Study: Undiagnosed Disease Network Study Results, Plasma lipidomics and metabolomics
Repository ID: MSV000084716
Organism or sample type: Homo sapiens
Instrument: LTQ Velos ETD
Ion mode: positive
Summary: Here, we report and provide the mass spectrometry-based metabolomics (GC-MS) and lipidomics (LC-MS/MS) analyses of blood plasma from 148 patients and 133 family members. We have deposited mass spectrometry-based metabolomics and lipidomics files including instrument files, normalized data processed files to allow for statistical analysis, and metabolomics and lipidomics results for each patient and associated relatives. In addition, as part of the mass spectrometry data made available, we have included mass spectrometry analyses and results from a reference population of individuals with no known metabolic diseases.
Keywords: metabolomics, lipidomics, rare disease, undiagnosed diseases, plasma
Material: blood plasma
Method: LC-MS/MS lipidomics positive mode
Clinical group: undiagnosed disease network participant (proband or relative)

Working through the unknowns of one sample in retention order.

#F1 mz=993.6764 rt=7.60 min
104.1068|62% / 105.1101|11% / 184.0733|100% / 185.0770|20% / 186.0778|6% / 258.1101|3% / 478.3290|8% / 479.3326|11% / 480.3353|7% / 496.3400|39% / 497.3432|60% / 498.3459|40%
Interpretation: Best ion formula, uncertain: C48H101N2O14P2+. The selected precursor is its M+2 isotope peak. Estimated probability 0.89.

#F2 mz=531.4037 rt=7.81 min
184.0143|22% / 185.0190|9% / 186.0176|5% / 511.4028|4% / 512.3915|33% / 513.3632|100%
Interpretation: Best ion formula, uncertain: C33H55O5+. This scan alone may not settle the call. Some main peaks are unassigned, so the spectrum may be mixed.

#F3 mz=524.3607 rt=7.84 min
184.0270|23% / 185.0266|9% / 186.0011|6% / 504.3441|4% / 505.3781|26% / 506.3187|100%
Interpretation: The ion is C26H53NO7P+. The selected precursor is its M+2 isotope peak.
